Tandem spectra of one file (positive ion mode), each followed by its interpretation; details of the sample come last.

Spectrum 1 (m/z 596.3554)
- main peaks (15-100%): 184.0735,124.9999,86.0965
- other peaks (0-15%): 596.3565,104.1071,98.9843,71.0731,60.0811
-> Likely the lipid PC 20:1;O2 (C28H54NO10P, [M+H]+). Eluted at 3.0 min.
Peaks:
- 596.3565 = C28H55NO10P+ precursor
- 184.0735 = C5H15NO4P+
- 124.9999 = C2H6O4P+
- 86.0965 = C5H12N+
- 60.0811 = C3H10N+

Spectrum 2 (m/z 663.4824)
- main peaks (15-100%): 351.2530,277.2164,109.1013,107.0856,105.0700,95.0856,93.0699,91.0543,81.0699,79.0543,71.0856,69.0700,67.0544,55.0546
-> Ranked ion formulas (unconfirmed): C39H67O8+ (score 0.84, explains 100%). The first would be C39H66O8 as [M+H]+. Under C39H67O8+: peaks explained: 351.2530 C21H35O4+, 277.2164 C18H29O2+, 109.1013 C8H13+, 107.0856 C8H11+, 105.0700 C8H9+, 95.0856 C7H11+, 93.0699 C7H9+, 91.0543 C7H7+, 81.0699 C6H9+, 79.0543 C6H7+, 71.0856 C5H11+, 69.0700 C5H9+, 67.0544 C5H7+, 55.0546 C4H7+. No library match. Eluted at 2.9 min.

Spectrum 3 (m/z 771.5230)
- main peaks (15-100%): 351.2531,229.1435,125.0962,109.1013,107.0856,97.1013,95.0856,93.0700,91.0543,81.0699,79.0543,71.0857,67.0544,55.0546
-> Fragments with one fitting formula: 125.0962 C8H13O+, 109.1013 C8H13+, 107.0856 C8H11+, 97.1013 C7H13+, 95.0856 C7H11+, 93.0700 C7H9+, 91.0543 C7H7+, 81.0699 C6H9+, 79.0543 C6H7+, 71.0857 C5H11+, 67.0544 C5H7+, 55.0546 C4H7+. Commonly read as 91.0543 (benzyl or tropylium), though other structures fit. No formula scored well. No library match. Eluted at 2.8 min.

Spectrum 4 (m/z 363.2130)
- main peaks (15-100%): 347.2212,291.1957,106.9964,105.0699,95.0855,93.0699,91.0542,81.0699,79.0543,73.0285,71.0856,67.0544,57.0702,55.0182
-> Fragments with one fitting formula: 105.0699 C8H9+, 95.0855 C7H11+, 93.0699 C7H9+, 91.0542 C7H7+, 81.0699 C6H9+, 79.0543 C6H7+, 73.0285 C3H5O2+, 71.0856 C5H11+, 67.0544 C5H7+, 57.0702 C4H9+, 55.0182 C3H3O+. Commonly read as 91.0542 (benzyl or tropylium), though other structures fit. No formula scored well. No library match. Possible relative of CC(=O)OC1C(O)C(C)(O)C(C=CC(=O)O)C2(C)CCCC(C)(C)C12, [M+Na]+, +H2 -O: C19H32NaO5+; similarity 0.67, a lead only. Eluted at 3.0 min.

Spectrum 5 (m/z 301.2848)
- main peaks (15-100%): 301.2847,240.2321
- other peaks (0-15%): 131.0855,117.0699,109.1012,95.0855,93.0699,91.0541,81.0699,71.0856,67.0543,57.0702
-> [M+H]+ of C17H36N2O2; probably lauramidopropyl dimethylamine oxide, CCCCCCCCCCCC(=O)NCCC[N+](C)(C)[O-] or a near isomer. Eluted at 2.7 min.
Peaks:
- 301.2847 = C17H37N2O2+ precursor
- 240.2321 = C15H30NO+ (C2H7NO lost)
- 131.0855 = C10H11+ (C7H26N2O2 lost)
- 95.0855 = C7H11+
- 81.0699 = C6H9+
- 67.0543 = C5H7+
- 57.0702 = C4H9+
Structure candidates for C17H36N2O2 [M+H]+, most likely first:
- lauramidopropyl dimethylamine oxide, CCCCCCCCCCCC(=O)NCCC[N+](C)(C)[O-], p=0.74
- something else, p=0.26

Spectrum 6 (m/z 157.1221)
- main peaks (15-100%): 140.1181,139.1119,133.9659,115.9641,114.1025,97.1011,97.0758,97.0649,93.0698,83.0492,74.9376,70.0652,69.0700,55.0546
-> Mass differences fit H2O to 139.1119, C2H4O2 to 97.1011. Fragments with one fitting formula: 140.1181 C7H14N3+, 139.1119 C9H15O+, 114.1025 C5H12N3+, 97.1011 C7H13+, 97.0758 C5H9N2+, 97.0649 C6H9O+, 83.0492 C5H7O+, 69.0700 C5H9+, 55.0546 C4H7+. No formula scored well. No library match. Eluted at 4.1 min.

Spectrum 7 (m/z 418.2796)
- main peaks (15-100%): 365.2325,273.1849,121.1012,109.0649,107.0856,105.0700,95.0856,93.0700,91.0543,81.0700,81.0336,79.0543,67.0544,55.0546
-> C21H40NO7+; most likely C21H36O7 as [M+NH4]+. No structure assigned. Eluted at 2.6 min.
Peaks:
- 365.2325 = C21H33O5+ (2 H2O + NH3 lost)
- 273.1849 = C18H25O2+ (C3H15NO5 lost)
- 121.1012 = C9H13+
- 109.0649 = C7H9O+
- 107.0856 = C8H11+
- 105.0700 = C8H9+
- 95.0856 = C7H11+
- 93.0700 = C7H9+
- 91.0543 = C7H7+
- 81.0700 = C6H9+
- 81.0336 = C5H5O+
- 79.0543 = C6H7+
- 67.0544 = C5H7+
- 55.0546 = C4H7+

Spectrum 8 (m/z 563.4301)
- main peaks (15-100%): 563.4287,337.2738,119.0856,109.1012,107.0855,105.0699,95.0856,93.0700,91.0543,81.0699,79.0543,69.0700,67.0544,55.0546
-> Tentative composition C34H59O6+. Eluted at 3.2 min.
Peaks:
- 563.4287 = C34H59O6+ precursor
- 337.2738 = C21H37O3+
- 119.0856 = C9H11+
- 109.1012 = C8H13+
- 107.0855 = C8H11+
- 105.0699 = C8H9+
- 95.0856 = C7H11+
- 93.0700 = C7H9+
- 91.0543 = C7H7+
- 81.0699 = C6H9+
- 79.0543 = C6H7+
- 69.0700 = C5H9+
- 67.0544 = C5H7+
- 55.0546 = C4H7+

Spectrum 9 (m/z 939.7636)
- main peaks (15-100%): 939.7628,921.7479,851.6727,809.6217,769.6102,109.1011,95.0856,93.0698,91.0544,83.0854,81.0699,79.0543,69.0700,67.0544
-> Tentative composition C57H104NaO8+. Eluted at 5.1 min.
Peaks:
- 939.7628 = C57H104NaO8+ precursor
- 851.6727 = C52H92NaO7+ (C5H12O lost)
- 109.1011 = C8H13+
- 95.0856 = C7H11+
- 93.0698 = C7H9+
- 91.0544 = C7H7+
- 83.0854 = C6H11+
- 81.0699 = C6H9+
- 79.0543 = C6H7+
- 69.0700 = C5H9+
- 67.0544 = C5H7+

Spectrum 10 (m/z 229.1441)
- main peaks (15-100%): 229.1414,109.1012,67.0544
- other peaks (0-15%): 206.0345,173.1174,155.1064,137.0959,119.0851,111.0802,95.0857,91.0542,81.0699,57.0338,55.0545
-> Fragments with one fitting formula: 173.1174 C9H17O3+, 155.1064 C9H15O2+, 137.0959 C9H13O+, 109.1012 C8H13+, 95.0857 C7H11+, 81.0699 C6H9+, 67.0544 C5H7+, 57.0338 C3H5O+, 55.0545 C4H7+. Ranked ion formulas (unconfirmed): C12H21O4+ (score 0.43, explains 86%). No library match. Eluted at 3.7 min.

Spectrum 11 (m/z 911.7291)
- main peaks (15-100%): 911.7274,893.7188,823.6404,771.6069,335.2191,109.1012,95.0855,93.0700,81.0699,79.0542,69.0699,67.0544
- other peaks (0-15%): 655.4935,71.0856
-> Tentative composition C55H100NaO8+. Eluted at 4.5 min.
Peaks:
- 911.7274 = C55H100NaO8+ precursor
- 893.7188 = C55H98NaO7+ (H2O lost)
- 823.6404 = C50H88NaO7+ (C5H12O lost)
- 655.4935 = C39H68NaO6+
- 335.2191 = C18H32NaO4+
- 109.1012 = C8H13+
- 95.0855 = C7H11+
- 93.0700 = C7H9+
- 81.0699 = C6H9+
- 79.0542 = C6H7+
- 71.0856 = C5H11+
- 69.0699 = C5H9+
- 67.0544 = C5H7+

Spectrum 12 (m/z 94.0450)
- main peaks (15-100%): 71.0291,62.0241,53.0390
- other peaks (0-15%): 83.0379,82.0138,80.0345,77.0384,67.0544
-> No formula scored well. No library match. Eluted at 5.6 min.

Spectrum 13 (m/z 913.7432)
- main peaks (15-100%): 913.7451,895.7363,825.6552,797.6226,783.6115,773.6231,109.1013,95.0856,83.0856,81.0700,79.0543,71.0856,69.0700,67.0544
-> Fragments with one fitting formula: 109.1013 C8H13+, 95.0856 C7H11+, 83.0856 C6H11+, 81.0700 C6H9+, 79.0543 C6H7+, 71.0856 C5H11+, 69.0700 C5H9+, 67.0544 C5H7+. No formula scored well. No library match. Eluted at 4.8 min.

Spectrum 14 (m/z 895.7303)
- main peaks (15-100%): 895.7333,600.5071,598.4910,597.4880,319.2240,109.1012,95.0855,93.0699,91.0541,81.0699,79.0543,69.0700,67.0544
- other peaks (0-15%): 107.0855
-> Tentative composition C55H100NaO7+. Eluted at 5.3 min.
Peaks:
- 895.7333 = C55H100NaO7+ precursor
- 598.4910 = C37H67NaO4+•
- 319.2240 = C18H32NaO3+
- 109.1012 = C8H13+
- 107.0855 = C8H11+
- 95.0855 = C7H11+
- 93.0699 = C7H9+
- 91.0541 = C7H7+
- 81.0699 = C6H9+
- 79.0543 = C6H7+
- 69.0700 = C5H9+
- 67.0544 = C5H7+

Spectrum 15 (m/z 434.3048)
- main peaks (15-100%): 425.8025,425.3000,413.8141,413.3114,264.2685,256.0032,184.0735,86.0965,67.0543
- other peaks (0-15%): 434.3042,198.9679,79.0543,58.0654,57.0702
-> Fragments with one fitting formula: 86.0965 C5H12N+, 79.0543 C6H7+, 67.0543 C5H7+, 58.0654 C3H8N+, 57.0702 C4H9+. No formula scored well. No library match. Eluted at 5.8 min.

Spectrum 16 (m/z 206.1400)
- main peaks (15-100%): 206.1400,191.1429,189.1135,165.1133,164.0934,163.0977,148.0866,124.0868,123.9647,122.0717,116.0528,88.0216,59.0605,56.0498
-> Tentative composition C10H16N5+. Eluted at 3.7 min.
Peaks:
- 206.1400 = C10H16N5+ precursor
- 189.1135 = C10H13N4+ (NH3 lost)
- 165.1133 = C8H13N4+ (C2H3N lost)
- 164.0934 = C7H10N5+ (C3H6 lost)
- 163.0977 = C8H11N4+ (C2H5N lost)
- 148.0866 = C8H10N3+ (C2H6N2 lost)
- 124.0868 = C6H10N3+ (C4H6N2 lost)
- 122.0717 = C6H8N3+ (C4H8N2 lost)
- 59.0605 = C2H7N2+ (C8H9N3 lost)
- 56.0498 = C3H6N+ (C7H10N4 lost)

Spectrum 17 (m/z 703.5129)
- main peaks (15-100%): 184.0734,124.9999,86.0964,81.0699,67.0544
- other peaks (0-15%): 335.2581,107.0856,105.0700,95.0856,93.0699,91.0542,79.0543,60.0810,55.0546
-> Fragments with one fitting formula: 107.0856 C8H11+, 105.0700 C8H9+, 95.0856 C7H11+, 93.0699 C7H9+, 91.0542 C7H7+, 86.0964 C5H12N+, 81.0699 C6H9+, 79.0543 C6H7+, 67.0544 C5H7+, 60.0810 C3H10N+, 55.0546 C4H7+. No formula scored well. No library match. Eluted at 2.9 min.

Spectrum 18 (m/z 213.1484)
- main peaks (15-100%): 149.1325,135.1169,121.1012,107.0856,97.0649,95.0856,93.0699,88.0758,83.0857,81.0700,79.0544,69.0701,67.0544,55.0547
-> Mass differences fit CH2O2 + H2O to 149.1325. Fragments with one fitting formula: 149.1325 C11H17+, 135.1169 C10H15+, 121.1012 C9H13+, 107.0856 C8H11+, 97.0649 C6H9O+, 95.0856 C7H11+, 93.0699 C7H9+, 83.0857 C6H11+, 81.0700 C6H9+, 79.0544 C6H7+, 69.0701 C5H9+, 67.0544 C5H7+, 55.0547 C4H7+. No formula scored well. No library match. Eluted at 3.4 min.

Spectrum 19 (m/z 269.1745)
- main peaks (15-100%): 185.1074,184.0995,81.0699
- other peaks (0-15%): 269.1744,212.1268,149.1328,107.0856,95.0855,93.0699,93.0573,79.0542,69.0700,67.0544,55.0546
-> The ion is C15H25O4+. Some main peaks are unassigned, so the spectrum may be mixed. Eluted at 4.6 min.

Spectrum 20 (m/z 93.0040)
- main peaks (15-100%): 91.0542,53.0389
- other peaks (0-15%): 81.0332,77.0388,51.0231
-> No formula scored well. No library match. Eluted at 3.4 min.

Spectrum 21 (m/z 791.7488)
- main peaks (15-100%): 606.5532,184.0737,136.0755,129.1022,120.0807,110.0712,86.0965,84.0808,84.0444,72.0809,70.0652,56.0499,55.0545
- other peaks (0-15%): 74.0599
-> Fragments with one fitting formula: 136.0755 C8H10NO+, 129.1022 C6H13N2O+, 120.0807 C8H10N+, 110.0712 C5H8N3+, 86.0965 C5H12N+, 84.0808 C5H10N+, 84.0444 C4H6NO+, 74.0599 C3H8NO+, 72.0809 C4H10N+, 70.0652 C4H8N+, 56.0499 C3H6N+, 55.0545 C4H7+. Commonly read as 136.0755 (tyrosine immonium), 120.0807 (phenylalanine immonium), 110.0712 (histidine immonium), though other structures fit. No formula scored well. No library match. Eluted at 5.8 min.

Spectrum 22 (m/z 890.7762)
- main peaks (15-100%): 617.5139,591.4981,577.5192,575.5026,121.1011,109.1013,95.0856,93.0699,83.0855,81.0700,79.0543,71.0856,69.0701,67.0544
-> Fragments with one fitting formula: 121.1011 C9H13+, 109.1013 C8H13+, 95.0856 C7H11+, 93.0699 C7H9+, 83.0855 C6H11+, 81.0700 C6H9+, 79.0543 C6H7+, 71.0856 C5H11+, 69.0701 C5H9+, 67.0544 C5H7+. No formula scored well. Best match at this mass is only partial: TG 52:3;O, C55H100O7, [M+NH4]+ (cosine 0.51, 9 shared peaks). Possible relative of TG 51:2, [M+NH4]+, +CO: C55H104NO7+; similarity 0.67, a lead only. Eluted at 5.2 min.

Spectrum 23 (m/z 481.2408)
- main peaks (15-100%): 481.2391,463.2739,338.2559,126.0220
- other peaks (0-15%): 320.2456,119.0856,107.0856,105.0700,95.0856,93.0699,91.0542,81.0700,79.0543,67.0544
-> Fragments with one fitting formula: 119.0856 C9H11+, 107.0856 C8H11+, 105.0700 C8H9+, 95.0856 C7H11+, 93.0699 C7H9+, 91.0542 C7H7+, 81.0700 C6H9+, 79.0543 C6H7+, 67.0544 C5H7+. Commonly read as 91.0542 (benzyl or tropylium), though other structures fit. No formula scored well. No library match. Eluted at 2.5 min.

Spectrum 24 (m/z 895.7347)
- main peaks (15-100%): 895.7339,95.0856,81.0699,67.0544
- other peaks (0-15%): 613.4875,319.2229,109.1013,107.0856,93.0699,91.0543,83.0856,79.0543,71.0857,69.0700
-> Fragments with one fitting formula: 109.1013 C8H13+, 107.0856 C8H11+, 95.0856 C7H11+, 93.0699 C7H9+, 91.0543 C7H7+, 83.0856 C6H11+, 81.0699 C6H9+, 79.0543 C6H7+, 71.0857 C5H11+, 69.0700 C5H9+, 67.0544 C5H7+. Commonly read as 91.0543 (benzyl or tropylium), though other structures fit. No formula scored well. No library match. Eluted at 4.3 min.

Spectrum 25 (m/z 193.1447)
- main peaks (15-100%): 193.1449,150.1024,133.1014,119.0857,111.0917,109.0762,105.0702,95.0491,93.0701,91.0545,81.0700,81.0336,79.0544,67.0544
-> Tentative composition C10H17N4+. Eluted at 3.9 min.
Peaks:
- 193.1449 = C10H17N4+ precursor
- 150.1024 = C8H12N3+ (C2H5N lost)
- 111.0917 = C6H11N2+ (C4H6N2 lost)
- 109.0762 = C6H9N2+ (C4H8N2 lost)
- 105.0702 = C8H9+ (C2H8N4 lost)
- 93.0701 = C7H9+ (C3H8N4 lost)
- 91.0545 = C7H7+ (C3H10N4 lost)
- 81.0700 = C6H9+ (C4H8N4 lost)
- 79.0544 = C6H7+ (C4H10N4 lost)
- 67.0544 = C5H7+ (C5H10N4 lost)

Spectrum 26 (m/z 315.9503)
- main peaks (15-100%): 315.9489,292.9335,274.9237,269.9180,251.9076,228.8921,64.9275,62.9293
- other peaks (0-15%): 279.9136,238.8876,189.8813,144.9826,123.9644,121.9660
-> Reads as inorganic or metal-containing ion. Eluted at 5.3 min.

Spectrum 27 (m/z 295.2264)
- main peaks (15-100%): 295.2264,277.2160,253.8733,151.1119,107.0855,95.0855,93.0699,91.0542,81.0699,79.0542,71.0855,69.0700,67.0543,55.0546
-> C18H31O3+; most likely C18H30O3 as [M+H]+. No structure assigned. Likely class: Fatty Acyls. Eluted at 5.7 min.
Peaks:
- 295.2264 = C18H31O3+ precursor
- 277.2160 = C18H29O2+ (H2O lost)
- 151.1119 = C10H15O+ (C8H16O2 lost)
- 107.0855 = C8H11+ (C10H20O3 lost)
- 95.0855 = C7H11+
- 93.0699 = C7H9+
- 91.0542 = C7H7+
- 81.0699 = C6H9+
- 79.0542 = C6H7+
- 71.0855 = C5H11+
- 69.0700 = C5H9+
- 67.0543 = C5H7+
- 55.0546 = C4H7+

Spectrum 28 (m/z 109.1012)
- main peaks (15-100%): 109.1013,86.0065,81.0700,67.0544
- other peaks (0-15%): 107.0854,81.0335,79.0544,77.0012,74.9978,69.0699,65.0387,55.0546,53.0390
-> Tentative composition C8H13+. Eluted at 6.9 min.
Peaks:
- 109.1013 = C8H13+ precursor
- 81.0700 = C6H9+ (C2H4 lost)
- 79.0544 = C6H7+ (C2H6 lost)
- 67.0544 = C5H7+ (C3H6 lost)
- 65.0387 = C5H5+ (C3H8 lost)
- 55.0546 = C4H7+ (C4H6 lost)
- 53.0390 = C4H5+ (C4H8 lost)

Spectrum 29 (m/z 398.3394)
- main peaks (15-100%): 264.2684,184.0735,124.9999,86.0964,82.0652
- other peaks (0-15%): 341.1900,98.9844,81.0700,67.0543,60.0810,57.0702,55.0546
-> Fragments with one fitting formula: 86.0964 C5H12N+, 82.0652 C5H8N+, 81.0700 C6H9+, 67.0543 C5H7+, 60.0810 C3H10N+, 57.0702 C4H9+, 55.0546 C4H7+. No formula scored well. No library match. Eluted at 4.1 min.

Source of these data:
Sample origin: Mus musculus
MS platform: Q Exactive
Preparation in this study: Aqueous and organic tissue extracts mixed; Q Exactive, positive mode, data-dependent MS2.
Material: oesophagus tissue
Extract: aqueous and organic extracts mixed
Method: Q Exactive, positive mode, ddMS2
Data set: Mice GIMap Oesophagus Positive
MassIVE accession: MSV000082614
